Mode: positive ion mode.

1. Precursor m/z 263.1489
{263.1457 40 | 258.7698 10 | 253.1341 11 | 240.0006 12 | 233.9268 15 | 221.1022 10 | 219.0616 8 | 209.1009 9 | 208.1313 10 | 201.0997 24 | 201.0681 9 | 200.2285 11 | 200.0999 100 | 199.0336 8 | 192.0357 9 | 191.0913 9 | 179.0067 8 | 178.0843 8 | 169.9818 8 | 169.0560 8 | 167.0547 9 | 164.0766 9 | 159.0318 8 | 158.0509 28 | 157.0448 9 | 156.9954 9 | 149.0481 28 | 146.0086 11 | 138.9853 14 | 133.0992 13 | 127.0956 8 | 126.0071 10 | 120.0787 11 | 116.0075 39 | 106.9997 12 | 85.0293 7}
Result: Best ion formula, uncertain: C12H23O6+. A better scan would help confirm this. Some main peaks are unassigned, so the spectrum may be mixed. Retention 3.1 min.

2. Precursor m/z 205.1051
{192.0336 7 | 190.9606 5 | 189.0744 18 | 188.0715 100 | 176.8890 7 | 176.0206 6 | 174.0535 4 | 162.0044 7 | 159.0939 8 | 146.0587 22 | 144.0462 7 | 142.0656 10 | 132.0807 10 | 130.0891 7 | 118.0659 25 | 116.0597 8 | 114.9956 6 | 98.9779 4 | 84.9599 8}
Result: Unknown. Retention 1.8 min.

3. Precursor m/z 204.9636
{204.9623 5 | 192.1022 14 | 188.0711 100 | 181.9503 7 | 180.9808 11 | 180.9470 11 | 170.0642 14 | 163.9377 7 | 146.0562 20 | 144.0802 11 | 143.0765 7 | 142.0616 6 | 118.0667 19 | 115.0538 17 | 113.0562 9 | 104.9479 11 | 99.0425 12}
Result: Unknown. Retention 1.8 min.

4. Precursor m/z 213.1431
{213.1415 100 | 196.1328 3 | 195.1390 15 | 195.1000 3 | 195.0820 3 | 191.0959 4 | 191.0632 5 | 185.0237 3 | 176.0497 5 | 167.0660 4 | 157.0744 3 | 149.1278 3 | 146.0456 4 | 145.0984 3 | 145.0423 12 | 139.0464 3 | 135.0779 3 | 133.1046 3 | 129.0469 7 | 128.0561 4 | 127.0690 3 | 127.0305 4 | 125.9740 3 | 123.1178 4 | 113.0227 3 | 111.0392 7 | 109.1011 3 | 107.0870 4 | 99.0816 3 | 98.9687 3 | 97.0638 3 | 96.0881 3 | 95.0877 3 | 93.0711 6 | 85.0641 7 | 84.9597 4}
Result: Neutral losses: CH2O2 + H2O to 149.1278. By mass alone: 149.1278 C6H17N2O2+, 109.1011 C8H13+. Retention 3.3 min.

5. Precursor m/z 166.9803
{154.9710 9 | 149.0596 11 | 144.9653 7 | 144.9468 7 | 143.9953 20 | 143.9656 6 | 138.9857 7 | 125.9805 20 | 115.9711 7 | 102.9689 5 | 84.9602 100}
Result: Reads as inorganic or metal-containing ion. Retention 1.5 min.

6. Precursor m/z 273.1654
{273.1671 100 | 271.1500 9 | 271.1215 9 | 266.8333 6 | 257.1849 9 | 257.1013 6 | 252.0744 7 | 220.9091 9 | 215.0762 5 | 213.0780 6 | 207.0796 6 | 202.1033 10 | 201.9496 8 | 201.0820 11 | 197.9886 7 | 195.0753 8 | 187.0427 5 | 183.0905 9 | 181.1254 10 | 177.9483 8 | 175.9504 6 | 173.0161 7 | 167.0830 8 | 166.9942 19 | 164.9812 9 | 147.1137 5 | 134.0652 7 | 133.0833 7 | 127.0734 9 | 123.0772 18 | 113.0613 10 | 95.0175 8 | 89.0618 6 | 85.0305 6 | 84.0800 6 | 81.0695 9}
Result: By mass alone: 81.0695 C6H9+. Retention 2.9 min.

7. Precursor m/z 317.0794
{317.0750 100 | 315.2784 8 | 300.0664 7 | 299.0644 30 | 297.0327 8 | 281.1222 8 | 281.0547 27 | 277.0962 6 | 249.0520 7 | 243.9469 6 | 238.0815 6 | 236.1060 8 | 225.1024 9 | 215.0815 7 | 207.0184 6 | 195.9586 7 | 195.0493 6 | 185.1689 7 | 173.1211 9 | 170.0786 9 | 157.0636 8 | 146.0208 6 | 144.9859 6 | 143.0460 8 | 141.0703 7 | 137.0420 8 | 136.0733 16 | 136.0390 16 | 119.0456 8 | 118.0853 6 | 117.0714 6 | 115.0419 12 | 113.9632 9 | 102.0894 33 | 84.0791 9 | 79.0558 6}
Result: By mass alone: 141.0703 C11H9+, 118.0853 C5H12NO2+. Retention 2.4 min.

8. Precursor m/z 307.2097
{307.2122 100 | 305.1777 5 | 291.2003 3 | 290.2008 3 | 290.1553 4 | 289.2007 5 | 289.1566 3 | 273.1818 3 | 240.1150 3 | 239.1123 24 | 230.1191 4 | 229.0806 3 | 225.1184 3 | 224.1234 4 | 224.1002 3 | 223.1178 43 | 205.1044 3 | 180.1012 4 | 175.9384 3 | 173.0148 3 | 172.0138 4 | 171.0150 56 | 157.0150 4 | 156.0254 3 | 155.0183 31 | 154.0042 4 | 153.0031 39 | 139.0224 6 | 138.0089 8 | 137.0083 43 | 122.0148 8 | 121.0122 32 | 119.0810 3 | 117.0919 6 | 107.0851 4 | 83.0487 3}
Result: By mass alone: 119.0810 C4H11N2O2+, 107.0851 C8H11+. Retention 3.4 min.

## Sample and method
Organism: Homo sapiens
Mass spectrometer: maXis impact HD
Study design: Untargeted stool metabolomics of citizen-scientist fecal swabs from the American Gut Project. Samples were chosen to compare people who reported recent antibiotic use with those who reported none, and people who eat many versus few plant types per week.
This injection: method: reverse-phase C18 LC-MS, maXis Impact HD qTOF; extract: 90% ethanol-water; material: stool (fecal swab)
Study: American Gut Phase 1 - Metabolomics
